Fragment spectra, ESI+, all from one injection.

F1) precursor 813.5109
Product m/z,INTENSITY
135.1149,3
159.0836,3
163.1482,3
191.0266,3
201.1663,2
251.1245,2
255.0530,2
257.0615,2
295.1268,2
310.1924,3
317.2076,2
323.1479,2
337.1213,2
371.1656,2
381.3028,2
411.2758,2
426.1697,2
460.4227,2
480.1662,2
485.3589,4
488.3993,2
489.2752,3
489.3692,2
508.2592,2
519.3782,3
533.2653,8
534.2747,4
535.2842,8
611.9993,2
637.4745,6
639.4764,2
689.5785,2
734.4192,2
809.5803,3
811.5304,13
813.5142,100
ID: Losses from the precursor: C6H8O6 to 637.4745. Fragments with one fitting formula: 163.1482 C12H19+. No confident formula. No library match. tR 12.2 min.

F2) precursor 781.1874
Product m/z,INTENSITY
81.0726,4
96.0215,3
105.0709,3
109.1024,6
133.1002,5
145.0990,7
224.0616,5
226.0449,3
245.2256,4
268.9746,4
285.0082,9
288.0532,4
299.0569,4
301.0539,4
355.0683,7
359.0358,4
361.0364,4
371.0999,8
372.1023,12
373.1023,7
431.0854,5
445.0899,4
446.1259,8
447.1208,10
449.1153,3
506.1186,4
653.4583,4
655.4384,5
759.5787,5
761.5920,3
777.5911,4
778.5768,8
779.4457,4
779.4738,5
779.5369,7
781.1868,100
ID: Fragments with one fitting formula: 133.1002 C10H13+. No confident formula. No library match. tR 12.5 min.

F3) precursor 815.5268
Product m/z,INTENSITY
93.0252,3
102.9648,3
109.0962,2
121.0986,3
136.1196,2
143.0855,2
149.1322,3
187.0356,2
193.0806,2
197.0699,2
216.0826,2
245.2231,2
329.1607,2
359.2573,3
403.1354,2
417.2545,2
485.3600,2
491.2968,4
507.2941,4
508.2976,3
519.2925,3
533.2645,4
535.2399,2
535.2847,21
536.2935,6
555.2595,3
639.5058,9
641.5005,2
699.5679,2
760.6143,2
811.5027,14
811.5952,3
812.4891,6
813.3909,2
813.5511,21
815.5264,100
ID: Fragments with one fitting formula: 149.1322 C11H17+, 143.0855 C11H11+. No confident formula. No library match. tR 12.6 min.

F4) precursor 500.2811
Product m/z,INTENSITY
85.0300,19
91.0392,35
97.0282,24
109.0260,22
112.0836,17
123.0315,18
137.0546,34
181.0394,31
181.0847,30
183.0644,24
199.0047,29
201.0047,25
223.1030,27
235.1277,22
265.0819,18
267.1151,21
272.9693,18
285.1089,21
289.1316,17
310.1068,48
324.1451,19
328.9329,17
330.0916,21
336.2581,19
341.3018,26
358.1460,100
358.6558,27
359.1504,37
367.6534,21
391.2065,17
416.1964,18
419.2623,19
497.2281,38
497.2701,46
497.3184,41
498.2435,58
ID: Fragments with one fitting formula: 97.0282 C5H5O2+, 91.0392 C3H7O3+. No confident formula. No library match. tR 12.7 min.

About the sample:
Sample origin: Citrus sinensis
Mass spectrometer: maXis 4G
Preparation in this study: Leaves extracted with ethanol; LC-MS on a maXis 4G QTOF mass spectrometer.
Extract: ethanol
Material: leaf
Method: maXis 4G LC-MS
Dataset: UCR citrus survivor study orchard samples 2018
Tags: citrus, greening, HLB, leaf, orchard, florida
